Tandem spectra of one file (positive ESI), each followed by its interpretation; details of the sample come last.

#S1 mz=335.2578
strong (>30%): 67.0551 [C5H7+] 79.0549 [C6H7+] 81.0706 [C6H9+] 93.0704 [C7H9+] 95.0861 [C7H11+] 335.2579 [C21H35O3+ (precursor)]
medium (5-30%): 53.0395 [C4H5+] 55.0552 [C4H7+] 57.0344 [C3H5O+] 69.0707 [C5H9+] 83.0861 [C6H11+] 85.0654 [C5H9O+] 91.0548 [C7H7+] 95.0494 [C6H7O+] 105.0702 [C8H9+] 107.0859 [C8H11+] 109.1014 [C8H13+] 117.0700 [C9H9+] 119.0860 [C9H11+] 121.1014 [C9H13+] 123.1171 [C9H15+] 131.0858 [C10H11+] 133.1014 [C10H13+] 135.1171 [C10H15+] 145.1011 [C11H13+] 149.1328 [C11H17+] 159.1171 [C12H15+] 261.2203
weak (<5%): 83.0504 97.0654 161.1334 [C12H17+]
-> A weak lead: MG 18:3, C21H36O4, [M+H-H2O]+. Estimated probability 0.60. CE 27.5.

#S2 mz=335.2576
strong (>30%): 67.0550 [C5H7+] 79.0549 [C6H7+] 81.0705 [C6H9+] 93.0704 [C7H9+] 95.0860 [C7H11+] 335.2579 [C21H35O3+ (precursor)]
medium (5-30%): 55.0551 [C4H7+] 57.0344 [C3H5O+] 69.0707 [C5H9+] 83.0861 [C6H11+] 91.0548 [C7H7+] 95.0497 [C6H7O+] 105.0704 [C8H9+] 107.0859 [C8H11+] 109.1014 [C8H13+] 119.0858 [C9H11+] 121.1014 [C9H13+] 123.1171 [C9H15+] 131.0857 [C10H11+] 133.1013 [C10H13+] 135.1169 [C10H15+] 149.1326 [C11H17+]
weak (<5%): 53.0393 [C4H5+] 65.0394 83.0497 97.0650 97.1016 [C7H13+] 117.0701 137.1323 145.1014 [C11H13+] 147.1167 [C11H15+] 159.1171 161.1327 [C12H17+] 163.1489 173.1323 261.2213 [C18H29O+ (loss of C3H6O2)]
-> A weak lead: MG 18:3, C21H36O4, [M+H-H2O]+. Estimated probability 0.60. CE 27.5.

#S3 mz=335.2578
strong (>30%): 67.0551 [C5H7+] 69.0707 [C5H9+] 81.0706 [C6H9+] 93.0705 [C7H9+] 95.0860 [C7H11+] 105.0703 [C8H9+] 107.0859 [C8H11+] 109.0652 [C7H9O+] 109.1015 [C8H13+] 119.0858 [C9H11+] 121.1014 [C9H13+] 135.1168 [C10H15+] 147.1168 [C11H15+] 151.1119 [C10H15O+] 161.1326 [C12H17+] 335.2589 [C21H35O3+ (precursor)]
medium (5-30%): 55.0551 [C4H7+] 79.0549 [C6H7+] 83.0498 [C5H7O+] 83.0862 [C6H11+] 85.0654 [C5H9O+] 91.0548 [C7H7+] 97.0652 [C6H9O+] 123.0806 [C8H11O+] 123.1172 [C9H15+] 127.0755 [C7H11O2+] 133.1012 [C10H13+] 137.0962 [C9H13O+] 145.1010 [C11H13+] 149.1326 [C11H17+] 159.1167 [C12H15+] 165.1274 [C11H17O+] 193.1225 [C12H17O2+] 207.1375 [C13H19O2+] 299.2361 317.2472 [C21H33O2+ (loss of H2O)]
-> A weak lead: MG 18:3, C21H36O4, [M+H-H2O]+. Estimated probability 0.65. CE 27.5.

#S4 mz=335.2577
strong (>30%): 67.0551 [C5H7+] 79.0549 [C6H7+] 81.0706 [C6H9+] 93.0704 [C7H9+] 95.0861 [C7H11+] 335.2581 [C21H35O3+ (precursor)]
medium (5-30%): 55.0551 [C4H7+] 57.0344 [C3H5O+] 69.0707 [C5H9+] 83.0861 [C6H11+] 91.0548 [C7H7+] 95.0497 [C6H7O+] 105.0702 [C8H9+] 107.0859 [C8H11+] 109.1015 [C8H13+] 119.0861 [C9H11+] 121.1013 [C9H13+] 123.1173 [C9H15+] 131.0855 [C10H11+] 133.1011 [C10H13+] 135.1169 [C10H15+] 145.1015 [C11H13+] 149.1324 [C11H17+] 173.1326 [C13H17+] 261.2208 [C18H29O+ (loss of C3H6O2)]
weak (<5%): 53.0393 65.0394 71.0498 97.0653 97.1015 [C7H13+] 117.0701 [C9H9+] 147.1172 [C11H15+] 159.1172 [C12H15+] 161.1329 163.1482 243.2109
-> A weak lead: MG 18:3, C21H36O4, [M+H-H2O]+. Estimated probability 0.60. CE 27.5.

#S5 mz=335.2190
strong (>30%): 67.0550 [C5H7+] 79.0549 [C6H7+] 81.0705 [C6H9+] 93.0704 [C7H9+] 95.0860 [C7H11+] 335.2188 [C18H32NaO4+ (precursor)]
medium (5-30%): 55.0551 [C4H7+] 57.0343 [C3H5O+] 69.0707 [C5H9+] 83.0861 [C6H11+] 91.0547 [C7H7+] 95.0496 [C6H7O+] 105.0703 [C8H9+] 107.0858 [C8H11+] 109.1015 [C8H13+] 119.0857 [C9H11+] 121.1013 [C9H13+] 123.1171 [C9H15+] 131.0862 [C10H11+] 133.1012 [C10H13+] 135.1171 [C10H15+] 147.1170 [C11H15+]
weak (<5%): 53.0394 [C4H5+] 57.0706 65.0393 [C5H5+] 97.0651 [C6H9O+] 97.1018 99.0809 117.0703 [C9H9+] 137.1328 145.1012 [C11H13+] 149.1329 [C11H17+] 159.1169 [C12H15+] 161.1329 173.1322 261.2198
-> Likely formula C18H32O4 ([M+Na]+, ion C18H32NaO4+). Estimated probability 0.76. CE 27.5.

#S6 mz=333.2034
strong (>30%): 333.2039 [C18H30NaO4+ (precursor)]
medium (5-30%): 81.0704 [C6H9+] 95.0860 [C7H11+] 98.9846 105.0702 [C8H9+] 107.0861 [C8H11+]
weak (<5%): 51.9116 55.0551 [C4H7+] 56.9656 57.0345 [C3H5O+] 57.0705 [C4H9+] 67.0550 [C5H7+] 69.0706 [C5H9+] 77.0090 79.0549 [C6H7+] 91.0549 [C7H7+] 93.0705 [C7H9+] 95.0495 [C6H7O+] 109.0647 [C7H9O+] 109.1016 [C8H13+] 111.0805 [C7H11O+] 119.0859 [C9H11+] 121.1012 [C9H13+] 123.1171 [C9H15+] 130.0255 133.1015 [C10H13+] 135.1165 [C10H15+] 145.1009 [C11H13+] 157.1003 159.1166 [C12H15+] 163.1488 [C12H19+] 171.1174 [C13H15+] 175.1482 [C13H19+] 297.2231 315.1965 315.2315
-> Ion formula probably C18H30NaO4+. Estimated probability 0.59. CE 27.5.

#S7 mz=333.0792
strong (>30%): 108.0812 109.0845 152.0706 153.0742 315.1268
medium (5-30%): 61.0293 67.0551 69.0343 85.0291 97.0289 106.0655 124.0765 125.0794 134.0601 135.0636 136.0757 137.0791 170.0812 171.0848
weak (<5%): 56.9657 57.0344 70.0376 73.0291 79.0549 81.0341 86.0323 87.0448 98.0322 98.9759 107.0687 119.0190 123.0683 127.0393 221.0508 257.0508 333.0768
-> Low-mass fragments fit 170.0812 C8H12NO3+, 152.0706 C8H10NO2+, 108.0812 C7H10N+, 106.0655 C7H8N+, 97.0289 C5H5O2+. CE 27.5.

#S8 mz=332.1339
strong (>30%): 108.0811 [C7H10N+] 152.0706 [C8H10NO2+] 314.1231 [C14H20NO7+ (loss of H2O)] 332.1340 [C14H22NO8+ (precursor)]
medium (5-30%): 69.0343 [C4H5O+] 85.0291 [C4H5O2+] 123.0680 124.0757 [C7H10NO+] 134.0600 [C8H8NO+] 136.0757 [C8H10NO+] 170.0811 [C8H12NO3+]
weak (<5%): 67.0549 73.0288 81.0341 106.0654 [C7H8N+]
-> [M+H]+ of C14H21NO8; a weak lead is Pyridoxine + O-Hex, Cc1ncc(COC2OC(CO)C(O)C(O)C2O)c(CO)c1O or something close to it. Likely class: Pyridines and derivatives. Estimated probability 0.68. CE 27.5.
Ranked candidates for C14H21NO8 [M+H]+: Pyridoxine + O-Hex, Cc1ncc(COC2OC(CO)C(O)C(O)C2O)c(CO)c1O: 0.24 | Cc1ncc(COCC2OC(O)C(O)C(O)C2O)c(CO)c1O: 0.06 | Cc1ncc(COC2(CO)OC(CO)C(O)C2O)c(CO)c1O: 0.04 | something else: 0.66

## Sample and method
Study organism: Triadica sebifera
Acquired on: Q Exactive
Data set: Reference metabolome of Triadica sebifera, several tissues, redundant spectra removed
